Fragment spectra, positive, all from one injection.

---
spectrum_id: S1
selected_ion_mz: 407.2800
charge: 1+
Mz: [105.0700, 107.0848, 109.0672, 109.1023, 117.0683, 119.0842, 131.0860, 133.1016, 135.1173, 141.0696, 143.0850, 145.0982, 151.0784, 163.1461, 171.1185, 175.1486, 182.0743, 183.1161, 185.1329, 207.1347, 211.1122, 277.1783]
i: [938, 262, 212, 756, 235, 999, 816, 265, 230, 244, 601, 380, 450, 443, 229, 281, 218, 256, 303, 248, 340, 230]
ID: Ion formula probably C24H39O5+. Observed at 11.4 min.

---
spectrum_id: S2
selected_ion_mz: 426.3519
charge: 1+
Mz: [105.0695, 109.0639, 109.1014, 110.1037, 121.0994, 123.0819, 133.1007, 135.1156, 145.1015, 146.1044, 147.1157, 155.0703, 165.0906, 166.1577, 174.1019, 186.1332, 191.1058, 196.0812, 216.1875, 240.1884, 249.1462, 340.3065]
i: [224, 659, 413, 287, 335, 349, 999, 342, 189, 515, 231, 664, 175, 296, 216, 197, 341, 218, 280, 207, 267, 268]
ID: Low-mass fragments fit 145.1015 C11H13+, 109.1014 C8H13+, 105.0695 C8H9+. Observed at 11.5 min.

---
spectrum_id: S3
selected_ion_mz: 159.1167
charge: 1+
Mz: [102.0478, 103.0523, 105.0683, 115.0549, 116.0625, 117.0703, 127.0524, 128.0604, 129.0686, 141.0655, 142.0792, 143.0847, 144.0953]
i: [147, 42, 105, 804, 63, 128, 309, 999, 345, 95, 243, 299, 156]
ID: Precursor loses C3H6 to 117.0703. Ion formula C12H15+; adduct and structure open. Observed at 11.3 min.

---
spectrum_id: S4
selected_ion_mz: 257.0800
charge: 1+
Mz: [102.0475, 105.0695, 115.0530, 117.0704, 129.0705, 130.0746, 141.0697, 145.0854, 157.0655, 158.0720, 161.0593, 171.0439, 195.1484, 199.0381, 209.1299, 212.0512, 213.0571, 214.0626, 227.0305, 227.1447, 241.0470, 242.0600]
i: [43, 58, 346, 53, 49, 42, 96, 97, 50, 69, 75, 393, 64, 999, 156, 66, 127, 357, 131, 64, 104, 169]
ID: Ion C15H13O4+, likely [M+H]+ of C15H12O4; structure open. Observed at 11.4 min.

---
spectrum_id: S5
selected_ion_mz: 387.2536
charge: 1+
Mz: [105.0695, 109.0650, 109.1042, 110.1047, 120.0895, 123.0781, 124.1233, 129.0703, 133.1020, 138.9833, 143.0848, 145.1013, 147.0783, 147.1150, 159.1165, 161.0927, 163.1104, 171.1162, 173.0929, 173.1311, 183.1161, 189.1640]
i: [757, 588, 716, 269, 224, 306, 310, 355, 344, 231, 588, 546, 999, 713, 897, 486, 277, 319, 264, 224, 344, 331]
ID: Ion formula probably C24H35O4+. Observed at 11.5 min.

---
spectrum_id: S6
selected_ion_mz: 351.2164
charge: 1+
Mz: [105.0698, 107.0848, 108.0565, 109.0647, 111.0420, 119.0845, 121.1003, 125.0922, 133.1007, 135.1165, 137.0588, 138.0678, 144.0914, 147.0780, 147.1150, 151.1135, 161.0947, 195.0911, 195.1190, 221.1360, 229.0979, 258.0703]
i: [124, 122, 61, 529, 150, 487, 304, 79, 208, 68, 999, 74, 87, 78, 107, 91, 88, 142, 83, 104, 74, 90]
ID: Ion C20H31O5+, likely [M+H]+ of C20H30O5; structure open. Observed at 11.3 min.

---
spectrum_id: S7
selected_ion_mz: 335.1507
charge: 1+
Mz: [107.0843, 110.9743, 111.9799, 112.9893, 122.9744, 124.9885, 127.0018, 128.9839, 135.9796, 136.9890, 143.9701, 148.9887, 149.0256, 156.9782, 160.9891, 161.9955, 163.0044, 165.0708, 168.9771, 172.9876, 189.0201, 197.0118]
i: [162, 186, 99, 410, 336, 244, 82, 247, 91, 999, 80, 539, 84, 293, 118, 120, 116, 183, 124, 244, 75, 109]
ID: Formula candidates: C15H27O6S+, score 0.28. Observed at 11.4 min.

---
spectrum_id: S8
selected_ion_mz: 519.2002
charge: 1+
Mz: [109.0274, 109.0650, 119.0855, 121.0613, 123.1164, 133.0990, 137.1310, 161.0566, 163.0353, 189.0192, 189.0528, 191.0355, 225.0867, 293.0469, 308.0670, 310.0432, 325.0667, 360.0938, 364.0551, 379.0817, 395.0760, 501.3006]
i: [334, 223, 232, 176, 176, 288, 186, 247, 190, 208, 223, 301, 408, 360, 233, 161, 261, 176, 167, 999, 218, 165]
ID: Low-mass fragments fit 123.1164 C9H15+, 119.0855 C9H11+. Observed at 11.5 min.

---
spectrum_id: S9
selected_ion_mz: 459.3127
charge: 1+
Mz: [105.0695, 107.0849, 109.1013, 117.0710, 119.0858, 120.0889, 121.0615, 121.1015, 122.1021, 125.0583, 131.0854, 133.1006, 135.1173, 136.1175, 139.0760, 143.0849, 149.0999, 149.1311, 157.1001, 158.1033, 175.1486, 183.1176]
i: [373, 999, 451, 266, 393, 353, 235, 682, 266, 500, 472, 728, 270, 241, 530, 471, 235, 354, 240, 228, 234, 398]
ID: Low-mass fragments fit 143.0849 C11H11+, 131.0854 C10H11+, 109.1013 C8H13+. Observed at 11.5 min.

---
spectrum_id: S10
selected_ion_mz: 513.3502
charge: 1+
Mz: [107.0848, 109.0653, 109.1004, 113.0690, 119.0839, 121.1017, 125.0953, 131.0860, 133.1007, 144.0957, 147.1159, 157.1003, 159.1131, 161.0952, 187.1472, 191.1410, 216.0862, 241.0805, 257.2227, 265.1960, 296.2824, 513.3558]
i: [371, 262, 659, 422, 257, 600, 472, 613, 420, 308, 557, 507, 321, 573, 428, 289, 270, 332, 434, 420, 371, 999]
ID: Low-mass fragments fit 131.0860 C10H11+, 109.0653 C7H9O+. Observed at 11.5 min.

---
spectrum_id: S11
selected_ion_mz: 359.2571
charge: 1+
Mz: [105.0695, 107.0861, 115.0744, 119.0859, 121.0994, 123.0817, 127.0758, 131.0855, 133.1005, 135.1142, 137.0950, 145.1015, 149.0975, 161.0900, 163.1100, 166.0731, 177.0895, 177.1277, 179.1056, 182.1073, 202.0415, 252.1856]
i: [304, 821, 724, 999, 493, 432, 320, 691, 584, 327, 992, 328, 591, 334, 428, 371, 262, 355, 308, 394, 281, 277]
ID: Ion formula probably C23H35O3+. Observed at 11.6 min.

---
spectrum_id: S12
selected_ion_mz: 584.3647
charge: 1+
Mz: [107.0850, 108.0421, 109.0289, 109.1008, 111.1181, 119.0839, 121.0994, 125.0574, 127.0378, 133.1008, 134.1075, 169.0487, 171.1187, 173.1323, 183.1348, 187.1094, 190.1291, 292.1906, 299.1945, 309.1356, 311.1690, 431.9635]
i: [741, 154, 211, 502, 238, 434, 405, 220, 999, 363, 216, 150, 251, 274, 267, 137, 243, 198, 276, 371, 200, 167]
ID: Low-mass fragments fit 173.1323 C13H17+, 109.1008 C8H13+, 107.0850 C8H11+. Observed at 11.5 min.

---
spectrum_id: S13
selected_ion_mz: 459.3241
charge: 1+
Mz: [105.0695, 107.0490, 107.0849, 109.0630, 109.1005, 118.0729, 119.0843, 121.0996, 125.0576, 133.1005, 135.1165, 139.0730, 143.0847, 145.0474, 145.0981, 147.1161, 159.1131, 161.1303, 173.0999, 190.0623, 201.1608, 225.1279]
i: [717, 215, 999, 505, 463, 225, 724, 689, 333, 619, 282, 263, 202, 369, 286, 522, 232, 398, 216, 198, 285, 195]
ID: Ion formula probably C30H44NaO2+. This ion alone may not settle the call. Observed at 11.5 min.

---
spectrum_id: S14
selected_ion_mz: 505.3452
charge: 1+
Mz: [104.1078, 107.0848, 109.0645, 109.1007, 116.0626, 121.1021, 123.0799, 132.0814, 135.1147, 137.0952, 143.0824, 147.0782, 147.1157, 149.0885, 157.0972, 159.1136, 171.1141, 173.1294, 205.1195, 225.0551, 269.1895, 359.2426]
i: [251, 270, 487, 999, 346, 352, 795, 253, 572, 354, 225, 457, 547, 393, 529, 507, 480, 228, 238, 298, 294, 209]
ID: Low-mass fragments fit 132.0814 C9H10N+, 109.1007 C8H13+, 104.1078 C5H14NO+. Observed at 11.5 min.

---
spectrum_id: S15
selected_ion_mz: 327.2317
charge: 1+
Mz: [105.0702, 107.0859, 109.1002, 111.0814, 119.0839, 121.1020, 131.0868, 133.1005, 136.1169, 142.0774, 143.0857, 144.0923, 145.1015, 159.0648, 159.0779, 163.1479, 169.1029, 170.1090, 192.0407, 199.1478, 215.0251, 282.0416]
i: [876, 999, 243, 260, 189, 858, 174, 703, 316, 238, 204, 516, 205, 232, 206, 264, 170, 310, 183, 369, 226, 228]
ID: Ion C22H31O2+, likely [M+H]+ of C22H30O2; structure open. Observed at 11.5 min.
Structure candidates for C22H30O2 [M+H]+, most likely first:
- CC(C=CC1=C(C)C2CCC2CC1(C)C)=CC=CC(C)=CC(=O)O, p=19%
- CC(C=CC1=CC(C)(C)C2CC1C2(C)C)=CC=CC(C)=CC(=O)O, p=5%
- C=C1CC23CC1(C)C(C)C=C2C12CCC(C)C(C)(C(=O)O1)C2C3C, p=5%
- CC(=CC=CC(C)=CC(=O)O)C=C1CCCC(C2CC2)=C1C(C)C, p=3%
- not listed, p=68%

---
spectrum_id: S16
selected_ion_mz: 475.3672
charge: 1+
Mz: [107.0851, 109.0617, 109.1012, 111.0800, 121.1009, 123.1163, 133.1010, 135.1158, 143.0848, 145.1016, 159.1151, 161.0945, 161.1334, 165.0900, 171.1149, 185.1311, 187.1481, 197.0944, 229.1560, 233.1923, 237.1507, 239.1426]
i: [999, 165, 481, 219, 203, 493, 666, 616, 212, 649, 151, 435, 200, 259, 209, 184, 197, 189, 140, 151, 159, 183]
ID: Low-mass fragments fit 145.1016 C11H13+, 123.1163 C9H15+, 107.0851 C8H11+. Observed at 11.5 min.

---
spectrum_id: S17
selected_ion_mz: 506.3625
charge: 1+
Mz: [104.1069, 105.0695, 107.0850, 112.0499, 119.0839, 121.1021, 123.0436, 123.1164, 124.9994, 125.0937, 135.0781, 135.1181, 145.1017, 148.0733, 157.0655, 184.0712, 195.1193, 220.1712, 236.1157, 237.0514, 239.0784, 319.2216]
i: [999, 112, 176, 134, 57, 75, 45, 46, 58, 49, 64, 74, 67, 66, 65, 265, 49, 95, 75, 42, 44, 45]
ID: Ion formula probably C26H53NO6P+. Observed at 11.5 min.

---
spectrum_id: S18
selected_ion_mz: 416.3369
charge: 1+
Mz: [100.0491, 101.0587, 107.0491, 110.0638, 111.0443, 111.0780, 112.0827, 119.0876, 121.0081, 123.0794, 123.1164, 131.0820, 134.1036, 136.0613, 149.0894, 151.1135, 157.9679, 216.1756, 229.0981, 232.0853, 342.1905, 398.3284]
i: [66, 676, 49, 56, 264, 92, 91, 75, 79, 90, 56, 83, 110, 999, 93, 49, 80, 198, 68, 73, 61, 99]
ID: Ion formula probably C23H46NO5+. Observed at 11.6 min.

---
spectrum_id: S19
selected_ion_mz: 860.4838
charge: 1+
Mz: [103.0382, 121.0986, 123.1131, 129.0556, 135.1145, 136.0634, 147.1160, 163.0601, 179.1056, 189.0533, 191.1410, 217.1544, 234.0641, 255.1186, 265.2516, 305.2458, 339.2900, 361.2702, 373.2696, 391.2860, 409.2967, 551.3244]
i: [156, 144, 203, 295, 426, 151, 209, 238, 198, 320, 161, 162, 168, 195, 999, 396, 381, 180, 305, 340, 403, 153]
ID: Low-mass fragments fit 103.0382 C4H7O3+. Observed at 11.4 min.

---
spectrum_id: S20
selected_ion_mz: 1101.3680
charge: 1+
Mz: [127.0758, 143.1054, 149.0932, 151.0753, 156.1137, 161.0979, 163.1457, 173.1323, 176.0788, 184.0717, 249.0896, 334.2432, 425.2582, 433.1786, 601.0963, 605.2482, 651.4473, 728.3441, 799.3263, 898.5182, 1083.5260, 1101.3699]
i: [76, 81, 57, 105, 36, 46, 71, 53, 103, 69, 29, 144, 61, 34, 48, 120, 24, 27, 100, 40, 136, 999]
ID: Low-mass fragments fit 173.1323 C13H17+, 127.0758 C7H11O2+. Observed at 11.5 min.

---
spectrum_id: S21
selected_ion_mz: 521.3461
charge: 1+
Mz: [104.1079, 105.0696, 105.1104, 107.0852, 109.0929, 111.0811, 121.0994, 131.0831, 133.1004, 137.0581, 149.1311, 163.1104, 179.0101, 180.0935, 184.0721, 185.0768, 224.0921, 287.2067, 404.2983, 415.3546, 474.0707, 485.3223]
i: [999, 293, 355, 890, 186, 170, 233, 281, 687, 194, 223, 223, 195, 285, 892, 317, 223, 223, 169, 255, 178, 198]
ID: Precursor loses 2 H2O to 485.3223. Low-mass fragments fit 107.0852 C8H11+, 105.0696 C8H9+, 104.1079 C5H14NO+. Observed at 11.5 min.

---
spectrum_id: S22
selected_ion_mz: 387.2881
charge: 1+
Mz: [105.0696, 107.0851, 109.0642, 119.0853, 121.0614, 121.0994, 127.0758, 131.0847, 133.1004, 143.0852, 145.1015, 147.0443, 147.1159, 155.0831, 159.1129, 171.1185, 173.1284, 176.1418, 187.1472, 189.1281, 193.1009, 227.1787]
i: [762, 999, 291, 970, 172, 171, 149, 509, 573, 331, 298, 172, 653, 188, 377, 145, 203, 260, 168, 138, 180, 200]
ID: Ion formula probably C25H39O3+. Observed at 11.4 min.

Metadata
Organism or sample type: Oldenlandia diffusa
Acquired on: 6545 Q-TOF LC/MS
Preparation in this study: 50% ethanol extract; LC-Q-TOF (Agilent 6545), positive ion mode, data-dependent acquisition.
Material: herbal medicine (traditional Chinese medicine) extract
Extract: 50% ethanol
Dataset: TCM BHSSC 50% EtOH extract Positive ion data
